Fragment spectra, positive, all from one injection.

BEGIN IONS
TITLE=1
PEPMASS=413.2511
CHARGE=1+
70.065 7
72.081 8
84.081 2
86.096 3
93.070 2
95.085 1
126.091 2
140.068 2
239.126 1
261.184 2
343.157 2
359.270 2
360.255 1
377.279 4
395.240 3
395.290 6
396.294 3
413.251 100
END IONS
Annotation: Losses from the precursor: H2O to 395.240. Low-mass fragments fit 93.070 C7H9+, 86.096 C5H12N+, 84.081 C5H10N+, 72.081 C4H10N+, 70.065 C4H8N+. Retention 2.7 min.

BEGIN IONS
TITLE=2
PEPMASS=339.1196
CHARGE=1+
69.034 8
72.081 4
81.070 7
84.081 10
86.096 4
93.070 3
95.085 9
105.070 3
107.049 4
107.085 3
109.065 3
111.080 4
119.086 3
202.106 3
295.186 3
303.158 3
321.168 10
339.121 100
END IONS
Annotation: Low-mass fragments fit 95.085 C7H11+, 86.096 C5H12N+, 84.081 C5H10N+, 81.070 C6H9+, 72.081 C4H10N+. Retention 2.7 min.

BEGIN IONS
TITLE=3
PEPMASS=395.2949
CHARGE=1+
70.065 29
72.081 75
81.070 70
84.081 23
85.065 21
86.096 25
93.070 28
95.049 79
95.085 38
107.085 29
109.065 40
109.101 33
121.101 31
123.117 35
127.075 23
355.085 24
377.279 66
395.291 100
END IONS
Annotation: Low-mass fragments fit 123.117 C9H15+, 109.101 C8H13+, 95.085 C7H11+, 81.070 C6H9+, 72.081 C4H10N+. Retention 2.7 min.

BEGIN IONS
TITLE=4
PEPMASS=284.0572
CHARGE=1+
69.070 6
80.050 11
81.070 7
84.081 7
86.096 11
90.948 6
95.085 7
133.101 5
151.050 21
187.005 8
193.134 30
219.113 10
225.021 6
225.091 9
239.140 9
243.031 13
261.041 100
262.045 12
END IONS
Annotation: Low-mass fragments fit 95.085 C7H11+, 84.081 C5H10N+, 81.070 C6H9+, 80.050 C5H6N+, 69.070 C5H9+. Retention 2.7 min.

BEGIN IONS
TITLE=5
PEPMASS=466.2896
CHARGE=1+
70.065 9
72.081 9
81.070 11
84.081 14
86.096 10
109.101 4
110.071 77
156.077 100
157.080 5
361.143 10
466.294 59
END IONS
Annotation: Fragments: 156.077 C6H10N3O2+, 110.071 C5H8N3+, 86.096 C5H12N+, 84.081 C5H10N+, 81.070 C6H9+, 72.081 C4H10N+. Ion formula probably C24H40N3O6+. Retention 2.7 min.

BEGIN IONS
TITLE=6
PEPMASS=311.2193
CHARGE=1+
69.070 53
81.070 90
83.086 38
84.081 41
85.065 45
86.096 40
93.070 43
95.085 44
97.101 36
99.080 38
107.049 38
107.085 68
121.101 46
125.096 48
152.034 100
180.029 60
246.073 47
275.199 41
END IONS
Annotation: Losses from the precursor: 2 H2O to 275.199. Low-mass fragments fit 107.085 C8H11+, 95.085 C7H11+, 93.070 C7H9+, 81.070 C6H9+, 69.070 C5H9+. Retention 2.7 min.

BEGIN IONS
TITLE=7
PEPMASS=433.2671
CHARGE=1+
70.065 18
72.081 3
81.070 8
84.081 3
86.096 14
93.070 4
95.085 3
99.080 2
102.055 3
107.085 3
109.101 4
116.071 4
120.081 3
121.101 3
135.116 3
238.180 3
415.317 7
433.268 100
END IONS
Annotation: Ion formula probably C24H37N2O5+. A better scan would help confirm this. Retention 2.7 min.

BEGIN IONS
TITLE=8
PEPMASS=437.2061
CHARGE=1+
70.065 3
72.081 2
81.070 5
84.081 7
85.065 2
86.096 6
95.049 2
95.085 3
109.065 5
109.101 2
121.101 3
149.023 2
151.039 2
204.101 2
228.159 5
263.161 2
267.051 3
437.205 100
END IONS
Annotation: Ion formula probably C23H30N2NaO5+. Another ion of the same compound would help confirm this. Retention 2.8 min.

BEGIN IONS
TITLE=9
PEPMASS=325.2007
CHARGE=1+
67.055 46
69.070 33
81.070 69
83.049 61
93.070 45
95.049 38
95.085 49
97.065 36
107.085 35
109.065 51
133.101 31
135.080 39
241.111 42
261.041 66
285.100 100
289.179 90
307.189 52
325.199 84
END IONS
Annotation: Losses from the precursor: H2O to 307.189, 2 H2O to 289.179. Low-mass fragments fit 107.085 C8H11+, 95.085 C7H11+, 93.070 C7H9+, 81.070 C6H9+, 67.055 C5H7+. Retention 2.8 min.

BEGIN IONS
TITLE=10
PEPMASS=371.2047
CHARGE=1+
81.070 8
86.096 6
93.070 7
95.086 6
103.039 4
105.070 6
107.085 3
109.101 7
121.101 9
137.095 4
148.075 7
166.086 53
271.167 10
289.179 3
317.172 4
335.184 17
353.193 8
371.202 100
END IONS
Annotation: Losses from the precursor: H2O to 353.193, 2 H2O to 335.184. Low-mass fragments fit 109.101 C8H13+, 95.086 C7H11+, 93.070 C7H9+, 86.096 C5H12N+, 81.070 C6H9+. Retention 2.8 min.

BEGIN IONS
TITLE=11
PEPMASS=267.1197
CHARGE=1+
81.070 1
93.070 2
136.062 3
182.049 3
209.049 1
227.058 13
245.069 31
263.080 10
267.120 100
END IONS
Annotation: Ion formula probably C12H20NaO5+. Another ion of the same compound would help confirm this. Retention 2.8 min.

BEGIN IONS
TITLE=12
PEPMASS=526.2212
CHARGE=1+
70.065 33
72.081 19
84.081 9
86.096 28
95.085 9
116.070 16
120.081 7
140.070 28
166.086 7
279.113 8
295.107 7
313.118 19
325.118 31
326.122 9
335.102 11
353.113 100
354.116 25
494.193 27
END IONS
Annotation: Fragments: 353.113 C19H17N2O5+, 325.118 C18H17N2O4+, 86.096 C5H12N+, 70.065 C4H8N+. Ion formula probably C27H32N3O8+. Retention 2.8 min.

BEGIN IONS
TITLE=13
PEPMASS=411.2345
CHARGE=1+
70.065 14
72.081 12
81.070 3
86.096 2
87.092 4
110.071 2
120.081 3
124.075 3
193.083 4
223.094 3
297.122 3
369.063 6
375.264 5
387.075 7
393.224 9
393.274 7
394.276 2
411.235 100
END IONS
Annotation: Ranked ion formulas (unconfirmed): C17H35N2O9+ (66% of fragment height). Losses from the precursor: H2O to 393.224. Low-mass fragments fit 120.081 C8H10N+, 87.092 C4H11N2+, 81.070 C6H9+, 72.081 C4H10N+, 70.065 C4H8N+. Retention 2.8 min.

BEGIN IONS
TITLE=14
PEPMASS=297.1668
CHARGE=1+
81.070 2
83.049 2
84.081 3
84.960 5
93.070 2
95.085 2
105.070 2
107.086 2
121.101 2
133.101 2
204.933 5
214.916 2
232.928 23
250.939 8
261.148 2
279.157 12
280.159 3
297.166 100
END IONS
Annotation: Losses from the precursor: H2O to 279.157. Low-mass fragments fit 107.086 C8H11+, 105.070 C8H9+, 93.070 C7H9+, 84.081 C5H10N+, 81.070 C6H9+. Retention 2.8 min.

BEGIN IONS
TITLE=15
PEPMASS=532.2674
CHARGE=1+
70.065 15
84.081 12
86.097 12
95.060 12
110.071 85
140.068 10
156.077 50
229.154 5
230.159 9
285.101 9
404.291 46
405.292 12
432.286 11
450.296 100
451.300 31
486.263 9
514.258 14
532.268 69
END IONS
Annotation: Losses from the precursor: H2O to 514.258. Low-mass fragments fit 95.060 C5H7N2+, 86.097 C5H12N+, 84.081 C5H10N+, 70.065 C4H8N+. Retention 2.8 min.

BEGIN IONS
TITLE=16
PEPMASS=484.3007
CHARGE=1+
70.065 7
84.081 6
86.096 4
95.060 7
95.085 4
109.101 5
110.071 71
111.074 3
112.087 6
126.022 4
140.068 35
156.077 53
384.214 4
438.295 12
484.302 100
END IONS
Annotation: Ion formula probably C24H42N3O7+. A better scan would help confirm this. Retention 2.8 min.

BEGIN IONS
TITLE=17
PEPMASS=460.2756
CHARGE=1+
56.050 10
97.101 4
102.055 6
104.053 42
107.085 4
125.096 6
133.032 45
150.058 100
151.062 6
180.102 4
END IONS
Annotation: Fragments: 150.058 C5H12NO2S+, 133.032 C5H9O2S+, 104.053 C4H10NS+. Ion formula probably C23H42NO6S+. Likely class: Carboxylic acids and derivatives. Retention 2.8 min.

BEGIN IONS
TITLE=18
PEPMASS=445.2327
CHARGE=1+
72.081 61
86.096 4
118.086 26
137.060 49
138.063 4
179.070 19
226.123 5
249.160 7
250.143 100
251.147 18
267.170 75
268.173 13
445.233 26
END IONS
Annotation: Fragments: 267.170 C14H23N2O3+, 250.143 C14H20NO3+. Tentatively JBIR-94, COc1cc(CCC(=O)NCCCCNC(=O)CCc2ccc(O)c(OC)c2)ccc1O (C24H32N2O6, [M+H]+). Likely class: Phenols. Retention 2.8 min.
Candidates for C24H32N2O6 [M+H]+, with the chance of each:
0.69 JBIR-94, COc1cc(CCC(=O)NCCCCNC(=O)CCc2ccc(O)c(OC)c2)ccc1O
0.31 other

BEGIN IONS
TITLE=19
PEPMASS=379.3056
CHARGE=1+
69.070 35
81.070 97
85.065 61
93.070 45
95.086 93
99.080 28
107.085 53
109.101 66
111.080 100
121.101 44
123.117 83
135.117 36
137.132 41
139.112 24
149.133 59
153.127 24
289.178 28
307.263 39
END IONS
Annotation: Low-mass fragments fit 149.133 C11H17+, 123.117 C9H15+, 109.101 C8H13+, 95.086 C7H11+, 81.070 C6H9+. Retention 2.8 min.

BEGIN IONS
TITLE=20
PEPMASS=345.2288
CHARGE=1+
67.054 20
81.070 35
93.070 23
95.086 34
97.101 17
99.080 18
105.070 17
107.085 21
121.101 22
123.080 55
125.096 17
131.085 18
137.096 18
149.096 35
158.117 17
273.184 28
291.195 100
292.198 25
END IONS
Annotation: Ion formula probably C18H33O6+. Another ion of the same compound would help confirm this. Retention 2.8 min.

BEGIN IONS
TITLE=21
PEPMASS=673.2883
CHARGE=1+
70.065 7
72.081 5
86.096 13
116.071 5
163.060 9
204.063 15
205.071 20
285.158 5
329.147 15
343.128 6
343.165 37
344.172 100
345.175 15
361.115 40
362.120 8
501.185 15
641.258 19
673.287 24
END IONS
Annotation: Ion formula probably C34H42N4NaO9+. A better scan would help confirm this. Retention 2.8 min.

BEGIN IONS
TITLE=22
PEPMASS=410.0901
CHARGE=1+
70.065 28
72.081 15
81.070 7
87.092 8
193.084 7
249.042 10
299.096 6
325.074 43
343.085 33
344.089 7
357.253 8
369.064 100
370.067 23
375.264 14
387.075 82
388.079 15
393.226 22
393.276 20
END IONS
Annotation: Low-mass fragments fit 87.092 C4H11N2+, 81.070 C6H9+, 72.081 C4H10N+, 70.065 C4H8N+. Retention 2.8 min.

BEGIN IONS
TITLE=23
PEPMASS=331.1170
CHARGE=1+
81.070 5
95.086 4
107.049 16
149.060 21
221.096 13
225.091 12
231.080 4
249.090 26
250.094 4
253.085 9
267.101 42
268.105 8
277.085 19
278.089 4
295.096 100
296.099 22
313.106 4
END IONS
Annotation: Assigned ions: 295.096 C18H15O4+, 267.101 C17H15O3+. Ion C18H19O6+, likely [M+H]+ of C18H18O6; structure open. Retention 2.9 min.
Candidates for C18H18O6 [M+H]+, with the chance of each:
0.26 O=C(O)CCc1ccc(O)c(-c2cc(CCC(=O)O)ccc2O)c1
0.08 O=C(O)CCc1ccc(Oc2cc(CCC(=O)O)ccc2O)cc1
0.66 other

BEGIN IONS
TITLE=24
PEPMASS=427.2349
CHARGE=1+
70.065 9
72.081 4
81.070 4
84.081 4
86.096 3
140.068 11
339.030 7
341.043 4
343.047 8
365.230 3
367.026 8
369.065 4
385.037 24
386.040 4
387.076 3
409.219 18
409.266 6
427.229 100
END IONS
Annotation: Low-mass fragments fit 86.096 C5H12N+, 84.081 C5H10N+, 81.070 C6H9+, 72.081 C4H10N+, 70.065 C4H8N+. Retention 2.9 min.

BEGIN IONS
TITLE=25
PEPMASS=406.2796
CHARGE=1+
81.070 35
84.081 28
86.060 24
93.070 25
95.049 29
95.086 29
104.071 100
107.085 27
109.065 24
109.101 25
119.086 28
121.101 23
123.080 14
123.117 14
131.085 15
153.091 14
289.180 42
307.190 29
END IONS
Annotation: Ion formula probably C20H40NO7+. Another ion of the same compound would help confirm this. Retention 2.9 min.

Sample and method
Organism: Mus musculus
MS platform: Q Exactive
This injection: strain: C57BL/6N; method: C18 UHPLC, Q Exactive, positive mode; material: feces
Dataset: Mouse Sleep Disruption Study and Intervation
